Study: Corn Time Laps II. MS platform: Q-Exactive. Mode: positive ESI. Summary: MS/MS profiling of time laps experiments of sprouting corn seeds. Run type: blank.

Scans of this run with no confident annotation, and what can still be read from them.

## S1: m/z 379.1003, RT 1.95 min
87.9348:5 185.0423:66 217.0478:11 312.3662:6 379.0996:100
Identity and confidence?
C16H20NaO9+; most likely C16H20O9 as [M+Na]+. No structure assigned. (p = 0.86).
Chance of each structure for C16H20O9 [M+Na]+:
- COc1cc(C=CC(=O)O)ccc1OC1OC(CO)C(O)C(O)C1O 0.30
- COc1ccc(C=CC(=O)O)c(OC2OC(CO)C(O)C(O)C2O)c1 0.16
- COc1ccc(C=CC(=O)O)cc1OC1OC(CO)C(O)C(O)C1O 0.12
- not listed 0.42
Fragment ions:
- m/z 379.0996 precursor
- m/z 217.0478 C10H10NaO4+
- m/z 185.0423 C6H10NaO5+

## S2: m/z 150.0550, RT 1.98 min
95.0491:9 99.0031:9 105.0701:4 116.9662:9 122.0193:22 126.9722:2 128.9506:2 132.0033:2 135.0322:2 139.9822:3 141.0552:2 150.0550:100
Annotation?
Tentative composition C8H8NO2+.

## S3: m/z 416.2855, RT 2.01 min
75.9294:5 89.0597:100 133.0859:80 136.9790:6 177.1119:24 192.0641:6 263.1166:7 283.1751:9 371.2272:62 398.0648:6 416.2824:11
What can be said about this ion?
C18H42NO9+; most likely C18H38O9 as [M+NH4]+. No structure assigned. Likely class: Organooxygen compounds. (p = 0.82).
Chance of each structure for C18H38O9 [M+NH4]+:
- 3,6,9,12,15,18,21,24-octaoxahexacosan-1-ol, CCOCCOCCOCCOCCOCCOCCOCCOCCO 0.41
- not listed 0.59
Fragment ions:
- m/z 416.2824 precursor
- m/z 371.2272 C16H35O9+
- m/z 283.1751 C12H27O7+
- m/z 177.1119 C8H17O4+
- m/z 133.0859 C6H13O3+
- m/z 89.0597 C4H9O2+

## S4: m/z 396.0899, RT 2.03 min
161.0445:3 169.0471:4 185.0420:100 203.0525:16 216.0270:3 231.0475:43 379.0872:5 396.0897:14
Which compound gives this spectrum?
[M+Na]+ of C15H19NO10; probably DIMBOA + O-Hex, COc1ccc2c(c1)OC(OC1OC(CO)C(O)C(O)C1O)C(=O)N2O or a near isomer. (p = 0.86).
Chance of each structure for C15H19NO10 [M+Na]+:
- DIMBOA + O-Hex, COc1ccc2c(c1)OC(OC1OC(CO)C(O)C(O)C1O)C(=O)N2O 0.86
- not listed 0.14
Fragment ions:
- m/z 396.0897 precursor
- m/z 231.0475 C7H12NaO7+
- m/z 203.0525 C6H12NaO6+
- m/z 185.0420 C6H10NaO5+

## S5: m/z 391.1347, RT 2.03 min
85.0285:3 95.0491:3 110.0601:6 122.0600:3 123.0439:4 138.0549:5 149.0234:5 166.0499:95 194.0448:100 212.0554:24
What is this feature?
[M+NH4]+ of C15H19NO10; probably DIMBOA + O-Hex, COc1ccc2c(c1)OC(OC1OC(CO)C(O)C(O)C1O)C(=O)N2O or a near isomer. Likely class: Organooxygen compounds. (p = 0.90).
Chance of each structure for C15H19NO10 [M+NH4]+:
- DIMBOA + O-Hex, COc1ccc2c(c1)OC(OC1OC(CO)C(O)C(O)C1O)C(=O)N2O 0.90
- not listed 0.10
Fragment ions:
- m/z 212.0554 C9H10NO5+
- m/z 194.0448 C9H8NO4+
- m/z 166.0499 C8H8NO3+
- m/z 149.0234 C8H5O3+
- m/z 138.0549 C7H8NO2+
- m/z 123.0439 C7H7O2+
- m/z 110.0601 C6H8NO+

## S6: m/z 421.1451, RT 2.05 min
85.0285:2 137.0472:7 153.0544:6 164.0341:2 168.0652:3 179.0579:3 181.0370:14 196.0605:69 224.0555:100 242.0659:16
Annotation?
[M+NH4]+ of C16H21NO11; probably COc1ccc2c(c1OC)OC(OC1OC(CO)C(O)C(O)C1O)C(=O)N2O or a near isomer. Likely class: Organooxygen compounds. (p = 0.72).
Chance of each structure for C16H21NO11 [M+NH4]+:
- COc1ccc2c(c1OC)OC(OC1OC(CO)C(O)C(O)C1O)C(=O)N2O 0.72
- not listed 0.28
Fragment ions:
- m/z 242.0659 C10H12NO6+
- m/z 224.0555 C10H10NO5+
- m/z 196.0605 C9H10NO4+
- m/z 181.0370 C8H7NO4+•
- m/z 153.0544 C8H9O3+

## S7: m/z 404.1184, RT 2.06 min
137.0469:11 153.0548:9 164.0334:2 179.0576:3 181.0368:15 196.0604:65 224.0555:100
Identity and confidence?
[M+H]+ of C16H21NO11; a weak lead is COc1ccc2c(c1OC)OC(OC1OC(CO)C(O)C(O)C1O)C(=O)N2O or something close to it. Likely class: Organooxygen compounds. (p = 0.58).
Chance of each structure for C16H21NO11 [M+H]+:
- COc1ccc2c(c1OC)OC(OC1OC(CO)C(O)C(O)C1O)C(=O)N2O 0.58
- COc1cc2c(cc1OC)N(O)C(=O)C(OC1OC(CO)C(O)C(O)C1O)O2 (in silico) 0.03
- not listed 0.39
Fragment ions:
- m/z 224.0555 C10H10NO5+
- m/z 196.0604 C9H10NO4+
- m/z 181.0368 C8H7NO4+•
- m/z 153.0548 C8H9O3+
- m/z 137.0469 C7H7NO2+•

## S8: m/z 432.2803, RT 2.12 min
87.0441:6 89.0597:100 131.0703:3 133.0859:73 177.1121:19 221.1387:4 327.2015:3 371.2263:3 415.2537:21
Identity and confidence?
[M+NH4]+ of C18H38O10, probably Nonaethylene glycol, OCCOCCOCCOCCOCCOCCOCCOCCOCCO. Likely class: Organooxygen compounds. (p = 0.88).
Chance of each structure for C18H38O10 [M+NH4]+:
- Nonaethylene glycol, OCCOCCOCCOCCOCCOCCOCCOCCOCCO 0.88
- not listed 0.12
Fragment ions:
- m/z 415.2537 C18H39O10+
- m/z 177.1121 C8H17O4+
- m/z 133.0859 C6H13O3+
- m/z 89.0597 C4H9O2+
- m/z 87.0441 C4H7O2+

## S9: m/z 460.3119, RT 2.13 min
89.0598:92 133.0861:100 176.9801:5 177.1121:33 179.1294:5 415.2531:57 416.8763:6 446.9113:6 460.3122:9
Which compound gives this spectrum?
[M+NH4]+ of C20H42O10; best candidate, uncertain: PEG-10EO, CCOCCOCCOCCOCCOCCOCCOCCOCCOCCO. Likely class: Organooxygen compounds. (p = 0.53).
Chance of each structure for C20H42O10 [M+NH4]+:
- PEG-10EO, CCOCCOCCOCCOCCOCCOCCOCCOCCOCCO 0.53
- not listed 0.47
Fragment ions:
- m/z 460.3122 precursor
- m/z 415.2531 C18H39O10+
- m/z 177.1121 C8H17O4+
- m/z 133.0861 C6H13O3+
- m/z 89.0598 C4H9O2+

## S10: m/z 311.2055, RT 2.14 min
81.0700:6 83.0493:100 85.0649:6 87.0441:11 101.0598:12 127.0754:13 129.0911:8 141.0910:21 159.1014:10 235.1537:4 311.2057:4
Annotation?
Formula candidates: C14H31O7+ (100% of fragment height). Top candidate: [M+H]+ of C14H30O7. Under C14H31O7+: main product ions: 159.1014 C8H15O3+, 141.0910 C8H13O2+, 129.0911 C7H13O2+, 127.0754 C7H11O2+, 101.0598 C5H9O2+, 87.0441 C4H7O2+, 85.0649 C5H9O+, 83.0493 C5H7O+, 81.0700 C6H9+.

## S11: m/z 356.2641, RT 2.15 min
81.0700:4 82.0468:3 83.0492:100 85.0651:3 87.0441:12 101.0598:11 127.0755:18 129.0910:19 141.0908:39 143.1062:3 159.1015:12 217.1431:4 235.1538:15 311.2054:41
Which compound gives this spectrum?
C16H38NO7+; most likely C16H34O7 as [M+NH4]+. No structure assigned. (p = 0.79).
Fragment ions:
- m/z 311.2054 C14H31O7+
- m/z 159.1015 C8H15O3+
- m/z 141.0908 C8H13O2+
- m/z 129.0910 C7H13O2+
- m/z 127.0755 C7H11O2+
- m/z 101.0598 C5H9O2+
- m/z 87.0441 C4H7O2+
- m/z 83.0492 C5H7O+
- m/z 81.0700 C6H9+

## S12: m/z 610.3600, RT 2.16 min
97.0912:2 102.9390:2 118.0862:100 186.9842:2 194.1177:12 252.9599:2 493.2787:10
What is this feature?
By mass alone: 118.0862 C5H12NO2+. Formula candidates: C30H53NNaO10+ (87% of fragment height).

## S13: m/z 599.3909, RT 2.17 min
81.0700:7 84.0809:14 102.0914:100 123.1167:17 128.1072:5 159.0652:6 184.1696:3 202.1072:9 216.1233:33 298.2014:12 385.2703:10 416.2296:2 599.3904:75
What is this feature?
By mass alone: 123.1167 C9H15+, 84.0809 C5H10N+, 81.0700 C6H9+.

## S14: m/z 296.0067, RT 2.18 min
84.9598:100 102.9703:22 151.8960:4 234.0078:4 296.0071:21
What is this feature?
Likely inorganic or metal-containing ion. This scan alone may not settle the call. (p = 0.78)

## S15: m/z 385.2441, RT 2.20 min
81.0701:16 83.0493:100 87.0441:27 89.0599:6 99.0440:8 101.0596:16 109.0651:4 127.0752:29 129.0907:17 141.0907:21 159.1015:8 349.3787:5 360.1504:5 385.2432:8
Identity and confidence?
C17H37O9+; most likely C17H36O9 as [M+H]+. No structure assigned. (p = 0.82).
Fragment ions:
- m/z 385.2432 precursor
- m/z 159.1015 C8H15O3+
- m/z 141.0907 C8H13O2+
- m/z 129.0907 C7H13O2+
- m/z 127.0752 C7H11O2+
- m/z 109.0651 C7H9O+
- m/z 101.0596 C5H9O2+
- m/z 99.0440 C5H7O2+
- m/z 89.0599 C4H9O2+
- m/z 87.0441 C4H7O2+
- m/z 83.0493 C5H7O+
- m/z 81.0701 C6H9+
